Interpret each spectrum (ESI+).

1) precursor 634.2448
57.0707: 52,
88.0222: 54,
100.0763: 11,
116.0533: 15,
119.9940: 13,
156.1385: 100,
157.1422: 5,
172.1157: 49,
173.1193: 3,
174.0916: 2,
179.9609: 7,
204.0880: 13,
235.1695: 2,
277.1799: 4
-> Fragments with one fitting formula: 100.0763 C5H10NO+, 57.0707 C4H9+. Formula: undetermined. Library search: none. Elutes at 1863 s.

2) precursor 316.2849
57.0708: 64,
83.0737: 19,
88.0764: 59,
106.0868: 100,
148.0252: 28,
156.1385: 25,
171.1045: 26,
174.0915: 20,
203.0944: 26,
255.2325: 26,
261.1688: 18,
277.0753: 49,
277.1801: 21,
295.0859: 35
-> Ion formula probably C18H38NO3+. Elutes at 1864 s.

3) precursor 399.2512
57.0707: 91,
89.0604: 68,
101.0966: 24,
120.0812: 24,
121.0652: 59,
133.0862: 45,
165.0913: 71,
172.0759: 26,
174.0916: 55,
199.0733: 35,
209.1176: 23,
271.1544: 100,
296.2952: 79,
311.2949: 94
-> Fragments with one fitting formula: 121.0652 C8H9O+, 120.0812 C8H10N+, 101.0966 C6H13O+, 89.0604 C4H9O2+, 57.0707 C4H9+. Possible markers: 120.0812 (phenylalanine immonium), 89.0604 (polyethylene glycol unit). Formula: undetermined. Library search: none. Elutes at 1864 s.

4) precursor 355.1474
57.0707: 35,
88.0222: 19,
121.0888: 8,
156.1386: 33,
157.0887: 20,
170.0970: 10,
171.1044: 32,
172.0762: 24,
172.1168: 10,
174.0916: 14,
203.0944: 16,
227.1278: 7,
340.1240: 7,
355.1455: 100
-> Fragments with one fitting formula: 57.0707 C4H9+. Formula: undetermined. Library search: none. Elutes at 1864 s.

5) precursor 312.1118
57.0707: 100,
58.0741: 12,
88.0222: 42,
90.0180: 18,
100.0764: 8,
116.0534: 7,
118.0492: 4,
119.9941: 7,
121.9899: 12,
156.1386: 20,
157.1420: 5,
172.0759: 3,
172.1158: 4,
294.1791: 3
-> Fragments with one fitting formula: 100.0764 C5H10NO+, 57.0707 C4H9+. Tentative formulas, best first: C11H22NO7S+ (56% of fragment height). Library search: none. Elutes at 1864 s.

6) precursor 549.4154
57.0707: 42 C4H9+,
71.0863: 20 C5H11+,
81.0704: 14 C6H9+,
83.0861: 19 C6H11+,
88.0225: 17,
89.0603: 14,
149.1324: 13 C11H17+,
161.0962: 100 C11H13O+,
203.1077: 16 C13H15O2+,
219.2110: 28 C16H27+,
221.1174: 16 C13H17O3+,
235.1691: 16,
237.2218: 21 C16H29O+,
277.1803: 40 C17H25O3+
-> Ion formula probably C33H57O6+. Confidence 0.68. Elutes at 1864 s.

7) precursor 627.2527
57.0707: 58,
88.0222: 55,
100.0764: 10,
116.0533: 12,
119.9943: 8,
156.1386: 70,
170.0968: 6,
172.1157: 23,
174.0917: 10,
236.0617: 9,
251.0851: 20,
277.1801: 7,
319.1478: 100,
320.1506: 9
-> Fragments with one fitting formula: 100.0764 C5H10NO+, 57.0707 C4H9+. Formula: undetermined. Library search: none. Elutes at 1864 s.

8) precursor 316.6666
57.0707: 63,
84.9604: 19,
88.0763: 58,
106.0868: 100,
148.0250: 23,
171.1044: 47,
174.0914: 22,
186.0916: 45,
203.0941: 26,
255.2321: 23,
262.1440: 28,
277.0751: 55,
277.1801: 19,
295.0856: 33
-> Fragments with one fitting formula: 106.0868 C4H12NO2+, 88.0763 C4H10NO+, 57.0707 C4H9+. Formula: undetermined. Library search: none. Elutes at 1865 s.

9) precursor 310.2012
57.0707: 100 C4H9+,
58.0740: 20,
88.0222: 48,
89.0258: 8,
90.0180: 7,
100.0764: 12 C5H10NO+,
116.0533: 9,
119.9940: 14,
121.9901: 5,
156.1386: 41 C9H18NO+,
157.1421: 19,
172.1159: 8,
173.1192: 5,
293.1754: 7 C17H25O4+ loss of NH3
-> Ion formula probably C17H28NO4+. Confidence 0.68. Elutes at 1865 s.

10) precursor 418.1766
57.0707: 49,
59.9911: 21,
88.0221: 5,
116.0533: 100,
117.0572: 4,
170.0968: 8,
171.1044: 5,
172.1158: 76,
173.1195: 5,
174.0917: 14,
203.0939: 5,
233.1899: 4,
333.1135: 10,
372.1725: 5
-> Ion formula probably C24H24N3O4+. Some main peaks are unassigned, so the spectrum may be mixed. Elutes at 1865 s.

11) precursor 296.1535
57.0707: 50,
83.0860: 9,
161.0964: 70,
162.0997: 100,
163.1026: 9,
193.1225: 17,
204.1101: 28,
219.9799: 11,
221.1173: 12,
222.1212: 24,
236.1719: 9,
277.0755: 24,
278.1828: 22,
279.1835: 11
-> Fragments with one fitting formula: 83.0860 C6H11+, 57.0707 C4H9+. Formula: undetermined. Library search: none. Elutes at 1865 s.

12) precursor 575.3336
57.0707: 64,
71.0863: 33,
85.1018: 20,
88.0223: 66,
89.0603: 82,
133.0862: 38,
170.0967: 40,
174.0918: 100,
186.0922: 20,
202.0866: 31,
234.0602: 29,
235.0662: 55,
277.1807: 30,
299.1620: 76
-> Fragments with one fitting formula: 89.0603 C4H9O2+, 85.1018 C6H13+, 71.0863 C5H11+, 57.0707 C4H9+. Possible markers: 89.0603 (polyethylene glycol unit). Formula: undetermined. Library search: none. Elutes at 1865 s.

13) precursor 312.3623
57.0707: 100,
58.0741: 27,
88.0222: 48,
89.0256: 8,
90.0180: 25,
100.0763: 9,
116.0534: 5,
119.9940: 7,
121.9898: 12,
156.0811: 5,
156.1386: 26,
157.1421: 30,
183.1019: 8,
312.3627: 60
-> Fragments with one fitting formula: 100.0763 C5H10NO+, 57.0707 C4H9+. Formula: undetermined. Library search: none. Elutes at 1865 s.

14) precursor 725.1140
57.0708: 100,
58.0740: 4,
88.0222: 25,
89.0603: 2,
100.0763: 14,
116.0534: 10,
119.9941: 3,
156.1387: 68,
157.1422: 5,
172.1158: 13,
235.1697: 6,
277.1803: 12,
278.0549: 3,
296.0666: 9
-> Fragments with one fitting formula: 100.0763 C5H10NO+, 57.0708 C4H9+. Formula: undetermined. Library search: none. Elutes at 1866 s.

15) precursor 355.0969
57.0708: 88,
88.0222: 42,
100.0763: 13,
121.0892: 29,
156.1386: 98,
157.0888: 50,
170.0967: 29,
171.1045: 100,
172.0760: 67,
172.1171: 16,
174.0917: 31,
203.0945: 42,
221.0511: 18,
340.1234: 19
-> Fragments with one fitting formula: 100.0763 C5H10NO+, 57.0708 C4H9+. Tentative formulas, best first: C15H19N2O6S+ (88% of fragment height). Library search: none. Elutes at 1866 s.

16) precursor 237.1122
57.0707: 39 C4H9+,
111.0445: 17 C6H7O2+,
111.0809: 10 C7H11O+,
122.0605: 21,
153.0549: 31 C8H9O3+ loss of C5H8O,
164.0708: 61,
181.0499: 67 C9H9O4+ loss of C4H8,
182.0815: 100,
191.1069: 20 C12H15O2+ loss of CH2O2,
195.1019: 14 C11H15O3+ loss of C2H2O,
209.1176: 76 C12H17O3+ loss of CO,
219.1018: 14 C13H15O3+ loss of H2O,
219.2111: 12,
237.1122: 56 precursor
-> The ion is C13H17O4+. Confidence 0.93. Elutes at 1866 s.

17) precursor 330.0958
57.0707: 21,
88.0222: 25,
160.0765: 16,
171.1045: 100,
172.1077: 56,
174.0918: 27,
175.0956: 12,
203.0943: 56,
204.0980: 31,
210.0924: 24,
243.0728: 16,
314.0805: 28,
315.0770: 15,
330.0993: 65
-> Fragments with one fitting formula: 57.0707 C4H9+. Formula: undetermined. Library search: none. Elutes at 1866 s.

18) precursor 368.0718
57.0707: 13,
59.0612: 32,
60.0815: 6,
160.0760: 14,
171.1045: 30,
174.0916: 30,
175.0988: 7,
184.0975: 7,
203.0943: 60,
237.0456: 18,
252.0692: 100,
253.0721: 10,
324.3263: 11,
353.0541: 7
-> Fragments with one fitting formula: 60.0815 C3H10N+, 59.0612 C2H7N2+, 57.0707 C4H9+. Formula: undetermined. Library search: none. Elutes at 1867 s.

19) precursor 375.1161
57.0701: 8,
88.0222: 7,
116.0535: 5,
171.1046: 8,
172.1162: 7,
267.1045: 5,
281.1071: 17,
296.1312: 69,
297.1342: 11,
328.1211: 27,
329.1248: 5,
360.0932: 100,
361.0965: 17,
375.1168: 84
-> Fragments with one fitting formula: 57.0701 C4H9+. Tentative formulas, best first: C22H19N2O2S+ (77% of fragment height); C14H23N4O4S2+ (91% of fragment height). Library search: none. Elutes at 1867 s.

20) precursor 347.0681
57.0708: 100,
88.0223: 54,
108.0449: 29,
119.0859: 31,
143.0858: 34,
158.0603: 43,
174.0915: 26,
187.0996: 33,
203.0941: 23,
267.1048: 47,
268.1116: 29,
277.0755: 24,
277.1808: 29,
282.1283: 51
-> Fragments with one fitting formula: 143.0858 C11H11+, 119.0859 C9H11+, 108.0449 C6H6NO+, 57.0708 C4H9+. Formula: undetermined. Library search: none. Elutes at 1867 s.

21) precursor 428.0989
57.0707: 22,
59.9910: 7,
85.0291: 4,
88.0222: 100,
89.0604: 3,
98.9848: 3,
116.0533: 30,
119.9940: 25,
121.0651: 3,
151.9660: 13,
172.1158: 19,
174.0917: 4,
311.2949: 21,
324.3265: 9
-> Fragments with one fitting formula: 57.0707 C4H9+. Tentative formulas, best first: C16H23NNaO9S+ (81% of fragment height). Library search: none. Elutes at 1868 s.

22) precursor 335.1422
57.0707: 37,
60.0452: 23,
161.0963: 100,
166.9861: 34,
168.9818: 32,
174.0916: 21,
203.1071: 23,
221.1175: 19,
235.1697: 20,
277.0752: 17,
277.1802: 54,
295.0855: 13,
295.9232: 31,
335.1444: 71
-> Fragments with one fitting formula: 60.0452 C2H6NO+, 57.0707 C4H9+. Formula: undetermined. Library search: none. Elutes at 1868 s.

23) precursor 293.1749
57.0707: 31 C4H9+,
149.0237: 15 C8H5O3+,
153.0549: 7 C8H9O3+,
161.0963: 100 C11H13O+,
181.0498: 37 C9H9O4+,
203.1071: 32 C13H15O2+ loss of C4H10O2,
209.1175: 44 C12H17O3+ loss of C5H8O,
219.1021: 8 C13H15O3+ loss of C4H10O,
221.1174: 16 C13H17O3+ loss of C4H8O,
237.1124: 93 C13H17O4+ loss of C4H8,
238.1160: 10,
238.1440: 7,
277.1803: 17,
293.1750: 39 precursor
-> Ion C17H25O4+, likely [M+H]+ of C17H24O4; structure open. Confidence 0.87. Elutes at 1868 s.

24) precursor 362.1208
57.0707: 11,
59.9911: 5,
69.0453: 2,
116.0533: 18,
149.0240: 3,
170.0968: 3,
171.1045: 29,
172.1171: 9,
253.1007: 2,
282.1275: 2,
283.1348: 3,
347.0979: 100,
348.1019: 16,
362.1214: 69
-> Fragments with one fitting formula: 57.0707 C4H9+. Tentative formulas, best first: C14H24N3O4S2+ (80% of fragment height); C22H20NO2S+ (68% of fragment height). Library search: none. Elutes at 1868 s.

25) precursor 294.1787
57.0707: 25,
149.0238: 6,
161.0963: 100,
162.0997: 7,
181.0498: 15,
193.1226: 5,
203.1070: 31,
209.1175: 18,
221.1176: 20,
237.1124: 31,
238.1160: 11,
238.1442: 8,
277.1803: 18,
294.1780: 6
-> Ion C17H25O4+, likely [M+H]+ of C17H24O4; structure open. The selected precursor is its M+1 isotope peak. Confidence 0.79. Elutes at 1868 s.

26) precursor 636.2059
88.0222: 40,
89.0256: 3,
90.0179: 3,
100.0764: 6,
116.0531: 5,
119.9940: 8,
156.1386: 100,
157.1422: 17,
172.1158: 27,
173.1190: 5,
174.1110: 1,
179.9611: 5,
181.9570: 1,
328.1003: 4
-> Fragments with one fitting formula: 100.0764 C5H10NO+. Formula: undetermined. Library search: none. Elutes at 1868 s.

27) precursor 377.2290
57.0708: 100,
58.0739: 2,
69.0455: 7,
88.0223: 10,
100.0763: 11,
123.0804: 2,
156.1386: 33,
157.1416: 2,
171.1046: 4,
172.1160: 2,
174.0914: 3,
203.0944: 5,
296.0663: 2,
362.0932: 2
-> Tentative formulas, best first: C17H33N2O7+ (65% of fragment height). If C17H33N2O7+: fragment formulas: 156.1386 C9H18NO+, 100.0763 C5H10NO+, 69.0455 C3H5N2+, 57.0708 C4H9+. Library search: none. Elutes at 1869 s.

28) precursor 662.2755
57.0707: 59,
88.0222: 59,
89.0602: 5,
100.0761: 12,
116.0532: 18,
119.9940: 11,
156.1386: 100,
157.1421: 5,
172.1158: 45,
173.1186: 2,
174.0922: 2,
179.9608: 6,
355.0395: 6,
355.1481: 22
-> Fragments with one fitting formula: 100.0761 C5H10NO+, 57.0707 C4H9+. Formula: undetermined. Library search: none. Elutes at 1869 s.

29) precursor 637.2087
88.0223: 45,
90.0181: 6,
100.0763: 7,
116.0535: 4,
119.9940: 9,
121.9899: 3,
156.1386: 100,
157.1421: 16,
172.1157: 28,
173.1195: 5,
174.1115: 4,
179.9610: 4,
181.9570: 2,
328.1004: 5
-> Fragments with one fitting formula: 100.0763 C5H10NO+. Formula: undetermined. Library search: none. Elutes at 1869 s.

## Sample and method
Source given for the study: environmental samples
Material: fracking fluid
Method: amino acid targeted analysis
Title: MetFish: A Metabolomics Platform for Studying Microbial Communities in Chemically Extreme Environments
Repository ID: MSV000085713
